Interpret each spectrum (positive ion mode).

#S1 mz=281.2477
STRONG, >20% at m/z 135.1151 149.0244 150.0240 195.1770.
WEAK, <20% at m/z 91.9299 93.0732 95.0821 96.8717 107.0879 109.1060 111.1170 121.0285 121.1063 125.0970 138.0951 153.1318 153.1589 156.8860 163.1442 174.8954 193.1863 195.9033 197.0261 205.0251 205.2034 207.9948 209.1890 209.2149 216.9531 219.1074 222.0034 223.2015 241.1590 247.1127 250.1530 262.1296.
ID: Best ion formula, uncertain: C18H33O2+. Much of the strong signal is not assigned to this ion. Retention time: 7.9 min.

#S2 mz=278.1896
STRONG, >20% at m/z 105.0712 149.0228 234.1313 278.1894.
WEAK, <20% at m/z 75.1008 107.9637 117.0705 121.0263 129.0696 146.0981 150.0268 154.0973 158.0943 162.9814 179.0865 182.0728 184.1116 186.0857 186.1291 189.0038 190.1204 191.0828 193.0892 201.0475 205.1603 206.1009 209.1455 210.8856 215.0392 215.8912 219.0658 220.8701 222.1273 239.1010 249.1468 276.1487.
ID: Best ion formula, uncertain: C20H24N+. Much of the strong signal is not assigned to this ion. Retention time: 12.9 min.

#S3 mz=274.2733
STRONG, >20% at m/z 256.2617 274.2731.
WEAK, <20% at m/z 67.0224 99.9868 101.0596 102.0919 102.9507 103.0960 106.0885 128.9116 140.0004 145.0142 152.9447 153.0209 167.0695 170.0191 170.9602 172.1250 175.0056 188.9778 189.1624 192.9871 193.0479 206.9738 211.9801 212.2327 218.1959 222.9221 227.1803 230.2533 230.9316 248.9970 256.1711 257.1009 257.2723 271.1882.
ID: The ion is C16H36NO2+. Retention time: 4.1 min.

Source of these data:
Organism or sample type: Homo sapiens
MS platform: maXis
Sample metadata: blank or medium control
Material: stool
Method: C18 LC-MS/MS, positive mode, maXis
Clinical group: inflammatory bowel disease
Study: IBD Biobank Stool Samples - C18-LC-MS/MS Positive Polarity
